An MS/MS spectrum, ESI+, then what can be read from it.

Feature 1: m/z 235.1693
(217.0851) 100, (189.0912) 45, (235.1681) 36 precursor, (133.1011) 24 C10H13+ (C5H10O2 lost), (189.1633) 24 C14H21+ (CH2O2 lost), (119.0856) 22 C9H11+ (C6H12O2 lost), (107.0857) 19 C8H11+ (C7H12O2 lost), (95.0858) 15 C7H11+ (C8H12O2 lost), (217.1579) 15 C15H21O+ (H2O lost), (81.0705) 13 C6H9+ (C9H14O2 lost), (147.1164) 11 C11H15+ (C4H8O2 lost), (161.0950) 11 C11H13O+ (C4H10O lost), (93.0704) 11 C7H9+ (C8H14O2 lost), (91.8776) 9
What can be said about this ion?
Likely formula C15H22O2 ([M+H]+, ion C15H23O2+). (p = 0.93). RT 54.1 min.
Chance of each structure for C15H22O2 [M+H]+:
- 6% CC1CCC2C(C)(C)C3CC(C(=O)O)=CC12C3
- 4% CC1=C2CCC(C(=O)O)C23CCC(C3)C1(C)C
- 3% CC1CCC2CC3=C(C(=O)O)CCC31C2(C)C
- 3% C=C(C(=O)O)C1CC=C2CCCC(C)C2(C)C1
- 84% something else

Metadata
Sample origin: Streptomyces coelicolor
MS platform: Diones UltiMate 3000
Preparation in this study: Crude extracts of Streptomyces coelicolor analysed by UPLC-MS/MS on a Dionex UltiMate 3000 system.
Data set: Streptomyces data August 2019
